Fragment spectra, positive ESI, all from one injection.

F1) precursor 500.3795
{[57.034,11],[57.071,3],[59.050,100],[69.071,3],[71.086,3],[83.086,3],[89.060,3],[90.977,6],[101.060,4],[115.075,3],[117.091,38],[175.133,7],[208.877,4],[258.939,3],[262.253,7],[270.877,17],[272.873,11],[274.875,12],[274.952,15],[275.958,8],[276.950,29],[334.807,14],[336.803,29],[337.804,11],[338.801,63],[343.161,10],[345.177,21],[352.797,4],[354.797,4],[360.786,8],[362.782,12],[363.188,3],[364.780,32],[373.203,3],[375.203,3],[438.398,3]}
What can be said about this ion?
The ion is C24H54NO9+. Another ion of the same compound would help confirm this. Some main peaks are unassigned, so the spectrum may be mixed. It comes off at 39.9 min.

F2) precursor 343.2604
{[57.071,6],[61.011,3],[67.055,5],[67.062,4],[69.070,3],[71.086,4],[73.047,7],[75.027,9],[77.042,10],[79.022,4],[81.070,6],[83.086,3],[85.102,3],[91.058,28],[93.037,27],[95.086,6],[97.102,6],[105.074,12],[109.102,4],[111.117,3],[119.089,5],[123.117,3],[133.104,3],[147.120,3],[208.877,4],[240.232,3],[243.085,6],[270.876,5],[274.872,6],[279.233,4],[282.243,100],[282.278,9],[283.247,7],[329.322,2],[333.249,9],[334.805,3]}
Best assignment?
Tentative composition C18H35N2O4+. (p = 0.73). It comes off at 39.9 min.
Fragment ions: 282.243 C17H32NO2+ (CH3NO2 lost) | 109.102 C8H13+ | 97.102 C7H13+ | 95.086 C7H11+ | 81.070 C6H9+ | 71.086 C5H11+ | 67.055 C5H7+ | 57.071 C4H9+

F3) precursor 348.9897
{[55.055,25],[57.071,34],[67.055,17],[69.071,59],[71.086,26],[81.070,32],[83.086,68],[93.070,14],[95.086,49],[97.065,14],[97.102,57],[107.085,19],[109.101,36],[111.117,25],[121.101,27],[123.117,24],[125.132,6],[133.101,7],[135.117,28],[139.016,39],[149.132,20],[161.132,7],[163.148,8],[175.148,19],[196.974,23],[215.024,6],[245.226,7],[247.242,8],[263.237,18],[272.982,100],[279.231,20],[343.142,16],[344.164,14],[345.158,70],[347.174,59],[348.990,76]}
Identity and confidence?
Tentative composition C9H18Cl3NaO4P+. This scan alone may not settle the call. (p = 0.70). It comes off at 39.9 min.
Fragment ions: 348.990 C9H18Cl3NaO4P+ precursor | 272.982 C6H13Cl2NaO4P+ (C3H5Cl lost) | 125.132 C9H17+ | 123.117 C9H15+ | 121.101 C9H13+ | 111.117 C8H15+ | 109.101 C8H13+ | 107.085 C8H11+ | 97.102 C7H13+ | 97.065 C6H9O+ | 95.086 C7H11+ | 93.070 C7H9+ | 83.086 C6H11+ | 81.070 C6H9+ | 71.086 C5H11+ | 69.071 C5H9+ | 67.055 C5H7+ | 57.071 C4H9+ | 55.055 C4H7+

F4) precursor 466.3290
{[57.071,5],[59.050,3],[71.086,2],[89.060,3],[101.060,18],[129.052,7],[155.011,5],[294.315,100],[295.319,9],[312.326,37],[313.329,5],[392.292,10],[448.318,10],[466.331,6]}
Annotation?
Likely formula C23H48NO6P ([M+H]+, ion C23H49NO6P+). Class: Glycerophospholipids. (p = 0.96). It comes off at 39.9 min.
Fragment ions: 466.331 C23H49NO6P+ precursor | 294.315 C20H40N+ (C3H9O6P lost) | 155.011 C3H8O5P+ | 101.060 C5H9O2+ | 57.071 C4H9+

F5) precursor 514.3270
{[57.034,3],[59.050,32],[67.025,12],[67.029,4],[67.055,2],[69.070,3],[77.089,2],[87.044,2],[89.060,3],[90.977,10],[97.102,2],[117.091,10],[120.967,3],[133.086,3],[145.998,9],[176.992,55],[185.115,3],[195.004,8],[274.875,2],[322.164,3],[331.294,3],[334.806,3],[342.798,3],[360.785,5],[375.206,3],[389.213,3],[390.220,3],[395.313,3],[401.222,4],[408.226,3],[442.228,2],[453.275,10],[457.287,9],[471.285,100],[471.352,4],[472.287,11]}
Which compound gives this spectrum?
A weak lead: LPE O-20:2, C25H50NO6P, [M+Na]+. (p = 0.68). It comes off at 39.9 min.
Fragment ions: 471.285 C23H45NaO6P+ (C2H5N lost) | 453.275 C23H43NaO5P+ (C2H7NO lost) | 195.004 C3H9NaO6P+ | 176.992 C3H7NaO5P+ | 145.998 C2H6NNaO3P+ | 117.091 C6H13O2+ | 59.050 C3H7O+

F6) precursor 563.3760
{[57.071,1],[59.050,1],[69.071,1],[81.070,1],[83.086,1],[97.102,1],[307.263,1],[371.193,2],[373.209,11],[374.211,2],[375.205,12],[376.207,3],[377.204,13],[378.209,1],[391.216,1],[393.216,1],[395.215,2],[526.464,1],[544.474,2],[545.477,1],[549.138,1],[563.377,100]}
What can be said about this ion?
The ion is C27H56NaO10+. Another ion of the same compound would help confirm this. It comes off at 39.9 min.

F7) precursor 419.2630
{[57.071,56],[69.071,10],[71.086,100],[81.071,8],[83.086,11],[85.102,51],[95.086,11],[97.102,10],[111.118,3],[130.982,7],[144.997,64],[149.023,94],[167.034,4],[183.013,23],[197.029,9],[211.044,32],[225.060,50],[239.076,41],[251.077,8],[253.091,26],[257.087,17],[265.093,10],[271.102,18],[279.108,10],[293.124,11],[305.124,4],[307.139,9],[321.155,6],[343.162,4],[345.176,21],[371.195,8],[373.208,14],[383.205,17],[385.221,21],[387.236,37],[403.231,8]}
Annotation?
By mass alone: 149.023 C8H5O3+, 97.102 C7H13+, 95.086 C7H11+, 85.102 C6H13+, 83.086 C6H11+, 71.086 C5H11+, 69.071 C5H9+. It comes off at 39.9 min.

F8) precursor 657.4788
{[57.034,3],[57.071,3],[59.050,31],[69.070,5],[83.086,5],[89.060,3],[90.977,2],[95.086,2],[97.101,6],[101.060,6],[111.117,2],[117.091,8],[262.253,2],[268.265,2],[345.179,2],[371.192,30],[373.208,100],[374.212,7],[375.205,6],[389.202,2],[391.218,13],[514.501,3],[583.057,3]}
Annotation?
[M+H]+ of C33H68O12, probably PPG (11), CC(O)COC(C)COC(C)COC(C)COC(C)COC(C)COC(C)COC(C)COC(C)COC(C)COC(C)CO. Class: Organooxygen compounds. This scan alone may not settle the call. (p = 0.80). It comes off at 39.9 min.
Fragment ions: 373.208 C15H33O10+ | 371.192 C15H31O10+ | 117.091 C6H13O2+ | 101.060 C5H9O2+ | 97.101 C7H13+ | 83.086 C6H11+ | 69.070 C5H9+ | 59.050 C3H7O+
Possible structures for C33H68O12 [M+H]+ (probability): PPG (11), CC(O)COC(C)COC(C)COC(C)COC(C)COC(C)COC(C)COC(C)COC(C)COC(C)COC(C)CO: 0.80 | other: 0.20

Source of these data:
Organism or sample type: Vulcanidas insolatus
Acquired on: Q Exactive
Preparation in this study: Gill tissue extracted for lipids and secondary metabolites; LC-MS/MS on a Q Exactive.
Material: gill tissue
Data set: Bathymodiolus comp
Keywords: metabolomics
